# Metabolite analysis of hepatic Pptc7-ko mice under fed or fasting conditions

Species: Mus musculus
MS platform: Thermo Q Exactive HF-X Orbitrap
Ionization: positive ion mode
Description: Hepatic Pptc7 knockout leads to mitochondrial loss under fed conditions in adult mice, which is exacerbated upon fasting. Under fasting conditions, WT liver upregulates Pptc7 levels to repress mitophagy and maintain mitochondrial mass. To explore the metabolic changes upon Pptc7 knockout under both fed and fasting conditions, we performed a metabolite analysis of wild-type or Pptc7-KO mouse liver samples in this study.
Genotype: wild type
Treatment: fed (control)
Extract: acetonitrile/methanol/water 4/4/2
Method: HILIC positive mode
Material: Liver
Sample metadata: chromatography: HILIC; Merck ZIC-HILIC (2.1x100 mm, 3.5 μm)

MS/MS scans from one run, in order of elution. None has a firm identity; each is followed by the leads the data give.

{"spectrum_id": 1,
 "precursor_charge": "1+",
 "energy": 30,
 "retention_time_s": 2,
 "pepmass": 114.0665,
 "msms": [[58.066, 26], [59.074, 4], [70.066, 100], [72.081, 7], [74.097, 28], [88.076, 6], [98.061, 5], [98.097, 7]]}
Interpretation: The ion is C4H8N3O+. This scan alone may not settle the call.

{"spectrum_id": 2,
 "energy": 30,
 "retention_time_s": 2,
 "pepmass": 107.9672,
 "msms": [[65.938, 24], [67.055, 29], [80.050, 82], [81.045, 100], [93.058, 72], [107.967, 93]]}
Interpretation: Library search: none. No confident formula.

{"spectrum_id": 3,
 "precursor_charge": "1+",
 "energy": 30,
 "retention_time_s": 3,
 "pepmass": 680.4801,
 "msms": [[439.203, 16, "C26H32O4P+"], [495.266, 100, "C30H40O4P+"], [551.329, 41, "C34H48O4P+"], [607.391, 8]]}
Interpretation: [M+NH4]+ of C42H63O4P; a weak lead is Tris(2,4-di-tert-butylphenyl)phosphate, CC(C)(C)c1ccc(OP(=O)(Oc2ccc(C(C)(C)C)cc2C(C)(C)C)Oc2ccc(C(C)(C)C)cc2C(C)(C)C)c(C(C)(C)C)c1 or something close to it. Class: Organic phosphoric acids and derivatives.
Possible structures for C42H63O4P [M+NH4]+ (probability): Tris(2,4-di-tert-butylphenyl)phosphate, CC(C)(C)c1ccc(OP(=O)(Oc2ccc(C(C)(C)C)cc2C(C)(C)C)Oc2ccc(C(C)(C)C)cc2C(C)(C)C)c(C(C)(C)C)c1 0.32; other 0.68

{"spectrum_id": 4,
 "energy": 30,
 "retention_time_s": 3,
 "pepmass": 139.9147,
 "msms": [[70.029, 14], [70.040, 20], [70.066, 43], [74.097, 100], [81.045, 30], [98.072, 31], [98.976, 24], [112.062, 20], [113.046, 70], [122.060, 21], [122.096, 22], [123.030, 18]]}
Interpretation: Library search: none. No confident formula.

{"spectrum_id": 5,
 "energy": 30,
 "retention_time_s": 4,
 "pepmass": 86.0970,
 "msms": [[56.050, 13, "C3H6N+ (C2H6 lost)"], [71.074, 100], [86.097, 96, "C5H12N+ (precursor)"]]}
Interpretation: Ion formula probably C5H12N+.
Possible structures (probability): n,n,n-trimethylethenaminium, C=C[N+](C)(C)C as [M]+ 0.17; diethyl(methanidylidene)azanium, [CH-]=[N+](CC)CC as [M+H]+ 0.07; N-ethenyl-N-methylethanamine, C=CN(C)CC as [M+H]+ 0.03; other 0.73

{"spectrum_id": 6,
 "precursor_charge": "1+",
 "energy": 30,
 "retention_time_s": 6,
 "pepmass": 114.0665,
 "msms": [[58.066, 1, "C3H8N+ (CN2O lost)"], [68.050, 1], [72.045, 2, "C3H6NO+ (CH2N2 lost)"], [72.081, 3], [79.055, 1], [86.072, 15, "C3H8N3+ (CO lost)"], [96.081, 1], [104.082, 1], [114.067, 100, "C4H8N3O+ (precursor)"]]}
Interpretation: [M+H]+ of C4H7N3O; a weak lead is Creatinine, CN1CC(=O)NC1=N or something close to it.
Possible structures (probability): Creatinine, CN1CC(=O)NC1=N as [M+H]+ 0.26; Creatine, CN(CC(=O)O)C(=N)N as [M+H-H2O]+ 0.07; other 0.67

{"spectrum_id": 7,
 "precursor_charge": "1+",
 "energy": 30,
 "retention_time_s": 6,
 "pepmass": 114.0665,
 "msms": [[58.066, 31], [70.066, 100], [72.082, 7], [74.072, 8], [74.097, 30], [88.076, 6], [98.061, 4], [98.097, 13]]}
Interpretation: The ion is C4H8N3O+. This scan alone may not settle the call.

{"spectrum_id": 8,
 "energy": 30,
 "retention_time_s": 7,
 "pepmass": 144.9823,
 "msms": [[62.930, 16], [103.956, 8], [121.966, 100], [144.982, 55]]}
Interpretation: Reads as inorganic or metal-containing ion.

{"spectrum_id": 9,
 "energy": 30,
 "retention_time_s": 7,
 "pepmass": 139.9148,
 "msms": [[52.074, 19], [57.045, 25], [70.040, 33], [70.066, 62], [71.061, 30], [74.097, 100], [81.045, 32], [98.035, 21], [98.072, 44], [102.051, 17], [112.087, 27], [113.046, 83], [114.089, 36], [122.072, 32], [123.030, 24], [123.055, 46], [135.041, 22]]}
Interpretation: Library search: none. No confident formula.

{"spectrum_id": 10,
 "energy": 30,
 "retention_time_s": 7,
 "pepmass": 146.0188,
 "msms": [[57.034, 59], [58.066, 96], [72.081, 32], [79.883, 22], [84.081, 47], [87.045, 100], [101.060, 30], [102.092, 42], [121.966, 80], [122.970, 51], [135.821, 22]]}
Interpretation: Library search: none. No confident formula.

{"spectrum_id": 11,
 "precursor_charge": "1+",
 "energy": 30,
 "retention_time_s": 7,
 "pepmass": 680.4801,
 "msms": [[439.203, 20, "C26H32O4P+"], [495.266, 100, "C30H40O4P+"], [551.329, 40, "C34H48O4P+"], [607.390, 7]]}
Interpretation: [M+NH4]+ of C42H63O4P; a weak lead is Tris(2,4-di-tert-butylphenyl)phosphate, CC(C)(C)c1ccc(OP(=O)(Oc2ccc(C(C)(C)C)cc2C(C)(C)C)Oc2ccc(C(C)(C)C)cc2C(C)(C)C)c(C(C)(C)C)c1 or something close to it.
Possible structures for C42H63O4P [M+NH4]+ (probability): Tris(2,4-di-tert-butylphenyl)phosphate, CC(C)(C)c1ccc(OP(=O)(Oc2ccc(C(C)(C)C)cc2C(C)(C)C)Oc2ccc(C(C)(C)C)cc2C(C)(C)C)c(C(C)(C)C)c1 0.23; tris(3,5-ditert-butylphenyl) phosphate, CC(C)(C)c1cc(OP(=O)(Oc2cc(C(C)(C)C)cc(C(C)(C)C)c2)Oc2cc(C(C)(C)C)cc(C(C)(C)C)c2)cc(C(C)(C)C)c1 0.03; other 0.74

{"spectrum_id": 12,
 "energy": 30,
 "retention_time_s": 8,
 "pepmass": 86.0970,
 "msms": [[56.050, 13, "C3H6N+ (C2H6 lost)"], [71.074, 100], [86.097, 100, "C5H12N+ (precursor)"]]}
Interpretation: Ion formula probably C5H12N+.
Possible structures (probability): n,n,n-trimethylethenaminium, C=C[N+](C)(C)C as [M]+ 0.17; diethyl(methanidylidene)azanium, [CH-]=[N+](CC)CC as [M+H]+ 0.07; N-ethenyl-N-methylethanamine, C=CN(C)CC as [M+H]+ 0.03; other 0.73

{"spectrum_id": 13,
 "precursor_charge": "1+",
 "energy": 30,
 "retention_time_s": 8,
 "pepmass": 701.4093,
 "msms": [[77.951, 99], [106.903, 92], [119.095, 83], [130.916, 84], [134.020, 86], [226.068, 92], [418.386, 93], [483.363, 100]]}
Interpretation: The ion is C42H63KO4P+. This ion alone may not settle the call.

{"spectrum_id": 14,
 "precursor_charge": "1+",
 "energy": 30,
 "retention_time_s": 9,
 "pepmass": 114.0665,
 "msms": [[58.066, 1, "C3H8N+ (CN2O lost)"], [69.071, 1], [72.045, 1, "C3H6NO+ (CH2N2 lost)"], [72.081, 3], [79.055, 1], [86.072, 13, "C3H8N3+ (CO lost)"], [96.081, 1], [104.082, 1], [114.067, 100, "C4H8N3O+ (precursor)"]]}
Interpretation: [M+H]+ of C4H7N3O; a weak lead is Creatinine, CN1CC(=O)NC1=N or something close to it. Class: Carboxylic acids and derivatives.
Possible structures (probability): Creatinine, CN1CC(=O)NC1=N as [M+H]+ 0.27; Creatine, CN(CC(=O)O)C(=N)N as [M+H-H2O]+ 0.07; other 0.66

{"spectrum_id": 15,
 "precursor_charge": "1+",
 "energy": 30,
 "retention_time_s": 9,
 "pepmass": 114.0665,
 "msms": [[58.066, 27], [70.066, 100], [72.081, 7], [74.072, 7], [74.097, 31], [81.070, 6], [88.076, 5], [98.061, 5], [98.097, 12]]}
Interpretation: The ion is C4H8N3O+. This scan alone may not settle the call.

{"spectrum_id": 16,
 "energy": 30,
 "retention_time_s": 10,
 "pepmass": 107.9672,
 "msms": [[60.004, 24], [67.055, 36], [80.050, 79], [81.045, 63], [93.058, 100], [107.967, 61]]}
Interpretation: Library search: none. No confident formula.

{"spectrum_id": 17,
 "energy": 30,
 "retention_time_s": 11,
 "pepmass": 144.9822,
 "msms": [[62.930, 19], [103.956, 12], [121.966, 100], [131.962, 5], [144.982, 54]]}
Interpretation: Reads as inorganic or metal-containing ion.

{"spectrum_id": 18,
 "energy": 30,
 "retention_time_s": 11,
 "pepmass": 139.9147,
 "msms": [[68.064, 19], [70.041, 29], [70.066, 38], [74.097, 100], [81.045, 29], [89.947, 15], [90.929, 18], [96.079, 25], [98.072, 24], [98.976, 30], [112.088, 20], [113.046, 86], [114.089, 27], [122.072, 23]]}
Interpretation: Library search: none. No confident formula.

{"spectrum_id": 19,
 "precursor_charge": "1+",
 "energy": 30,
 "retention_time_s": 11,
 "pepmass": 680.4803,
 "msms": [[439.204, 16, "C26H32O4P+"], [495.266, 100, "C30H40O4P+"], [551.329, 46, "C34H48O4P+"], [607.392, 8, "C38H56O4P+ (C4H11N lost)"]]}
Interpretation: [M+NH4]+ of C42H63O4P; a weak lead is Tris(2,4-di-tert-butylphenyl)phosphate, CC(C)(C)c1ccc(OP(=O)(Oc2ccc(C(C)(C)C)cc2C(C)(C)C)Oc2ccc(C(C)(C)C)cc2C(C)(C)C)c(C(C)(C)C)c1 or something close to it.
Possible structures for C42H63O4P [M+NH4]+ (probability): Tris(2,4-di-tert-butylphenyl)phosphate, CC(C)(C)c1ccc(OP(=O)(Oc2ccc(C(C)(C)C)cc2C(C)(C)C)Oc2ccc(C(C)(C)C)cc2C(C)(C)C)c(C(C)(C)C)c1 0.32; other 0.68

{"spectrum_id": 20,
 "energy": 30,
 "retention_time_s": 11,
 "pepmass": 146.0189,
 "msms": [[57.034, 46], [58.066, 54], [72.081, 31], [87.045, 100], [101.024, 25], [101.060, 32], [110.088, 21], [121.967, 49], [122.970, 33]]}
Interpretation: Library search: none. No confident formula.

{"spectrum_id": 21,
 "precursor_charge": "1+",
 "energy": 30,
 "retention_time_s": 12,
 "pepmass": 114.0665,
 "msms": [[58.066, 1, "C3H8N+ (CN2O lost)"], [69.071, 1], [72.045, 2, "C3H6NO+ (CH2N2 lost)"], [72.081, 3], [79.055, 1], [86.072, 14, "C3H8N3+ (CO lost)"], [96.081, 1], [104.082, 1], [114.067, 100, "C4H8N3O+ (precursor)"]]}
Interpretation: [M+H]+ of C4H7N3O; a weak lead is Creatinine, CN1CC(=O)NC1=N or something close to it. Class: Carboxylic acids and derivatives.
Possible structures (probability): Creatinine, CN1CC(=O)NC1=N as [M+H]+ 0.27; Creatine, CN(CC(=O)O)C(=N)N as [M+H-H2O]+ 0.07; other 0.66

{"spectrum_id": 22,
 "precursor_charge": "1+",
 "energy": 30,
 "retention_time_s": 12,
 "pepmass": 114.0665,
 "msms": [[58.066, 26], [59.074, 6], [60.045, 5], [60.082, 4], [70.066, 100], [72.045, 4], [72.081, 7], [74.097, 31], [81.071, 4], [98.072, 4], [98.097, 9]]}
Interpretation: The ion is C4H8N3O+. This scan alone may not settle the call.
